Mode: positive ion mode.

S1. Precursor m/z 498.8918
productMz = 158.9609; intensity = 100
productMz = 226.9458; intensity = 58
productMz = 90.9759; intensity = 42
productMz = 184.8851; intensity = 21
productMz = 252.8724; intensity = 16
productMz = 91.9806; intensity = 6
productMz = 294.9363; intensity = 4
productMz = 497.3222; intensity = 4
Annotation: Reads as inorganic or metal-containing ion. RT = 9.8 min

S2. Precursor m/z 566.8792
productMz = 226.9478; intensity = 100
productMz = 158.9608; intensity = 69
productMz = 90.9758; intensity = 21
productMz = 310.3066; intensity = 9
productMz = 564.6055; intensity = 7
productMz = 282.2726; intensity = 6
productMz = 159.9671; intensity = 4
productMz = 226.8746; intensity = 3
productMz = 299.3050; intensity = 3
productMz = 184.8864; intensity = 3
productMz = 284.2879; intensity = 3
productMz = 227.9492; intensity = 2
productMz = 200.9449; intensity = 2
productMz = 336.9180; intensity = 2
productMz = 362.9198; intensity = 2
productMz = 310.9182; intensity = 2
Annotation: Reads as inorganic or metal-containing ion. RT = 10.1 min

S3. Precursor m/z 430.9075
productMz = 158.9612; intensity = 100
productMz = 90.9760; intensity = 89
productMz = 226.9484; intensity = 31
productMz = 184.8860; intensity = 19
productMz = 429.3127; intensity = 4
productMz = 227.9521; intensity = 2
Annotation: Reads as inorganic or metal-containing ion. RT = 10.0 min

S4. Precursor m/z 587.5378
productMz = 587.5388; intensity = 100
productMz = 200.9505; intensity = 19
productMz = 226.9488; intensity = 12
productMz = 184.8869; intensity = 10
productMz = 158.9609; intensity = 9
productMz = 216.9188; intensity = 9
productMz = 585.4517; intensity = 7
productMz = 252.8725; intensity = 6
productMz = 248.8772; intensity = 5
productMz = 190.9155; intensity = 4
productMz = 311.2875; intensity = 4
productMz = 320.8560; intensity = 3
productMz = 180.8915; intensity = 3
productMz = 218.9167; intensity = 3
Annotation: Reads as inorganic or metal-containing ion. RT = 10.0 min

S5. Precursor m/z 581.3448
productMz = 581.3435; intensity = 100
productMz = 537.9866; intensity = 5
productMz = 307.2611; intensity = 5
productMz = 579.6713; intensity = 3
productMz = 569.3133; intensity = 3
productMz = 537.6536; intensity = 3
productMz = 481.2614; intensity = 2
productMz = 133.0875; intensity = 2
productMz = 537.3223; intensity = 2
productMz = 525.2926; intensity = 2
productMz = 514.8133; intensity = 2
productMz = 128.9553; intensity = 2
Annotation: Best ion formula, uncertain: C33H54ClO4S+. A better scan would help confirm this. RT = 7.5 min

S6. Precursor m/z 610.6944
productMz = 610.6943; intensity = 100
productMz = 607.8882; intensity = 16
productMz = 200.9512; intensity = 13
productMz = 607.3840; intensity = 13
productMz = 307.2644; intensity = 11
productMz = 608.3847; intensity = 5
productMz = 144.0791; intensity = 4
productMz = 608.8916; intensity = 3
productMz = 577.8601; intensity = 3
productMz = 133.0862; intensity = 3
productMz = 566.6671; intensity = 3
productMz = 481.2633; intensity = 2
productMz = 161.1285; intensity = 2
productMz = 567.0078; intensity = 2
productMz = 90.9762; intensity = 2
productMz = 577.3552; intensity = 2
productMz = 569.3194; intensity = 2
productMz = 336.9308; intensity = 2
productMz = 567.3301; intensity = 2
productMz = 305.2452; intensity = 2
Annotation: By mass alone: 161.1285 C7H17N2O2+, 133.0862 C6H13O3+. Often a marker: 133.0862 (polyethylene glycol unit); isomers are possible. RT = 7.4 min

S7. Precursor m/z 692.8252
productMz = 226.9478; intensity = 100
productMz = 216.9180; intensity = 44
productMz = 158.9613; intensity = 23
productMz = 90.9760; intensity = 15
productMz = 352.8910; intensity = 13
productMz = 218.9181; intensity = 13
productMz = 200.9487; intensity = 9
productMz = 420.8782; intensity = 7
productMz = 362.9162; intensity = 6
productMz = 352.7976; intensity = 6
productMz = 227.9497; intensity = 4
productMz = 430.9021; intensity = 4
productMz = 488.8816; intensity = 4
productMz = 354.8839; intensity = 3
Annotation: Reads as inorganic or metal-containing ion. RT = 9.9 min

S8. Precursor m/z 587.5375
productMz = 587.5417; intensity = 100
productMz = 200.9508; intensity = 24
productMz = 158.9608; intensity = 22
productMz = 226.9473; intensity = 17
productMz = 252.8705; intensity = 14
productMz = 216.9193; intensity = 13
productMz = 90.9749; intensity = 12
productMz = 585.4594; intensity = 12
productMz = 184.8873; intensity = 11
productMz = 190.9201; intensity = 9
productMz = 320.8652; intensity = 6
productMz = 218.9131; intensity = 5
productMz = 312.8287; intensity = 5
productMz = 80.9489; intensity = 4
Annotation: Reads as inorganic or metal-containing ion. RT = 10.1 min

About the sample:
Source given for the study: Marine Sediment
Mass spectrometer: impact
Material: marine reef sediment
Method: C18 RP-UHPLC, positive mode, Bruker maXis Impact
Extract: 50% methanol
Project: SEED Sediment Samples Dec 2018
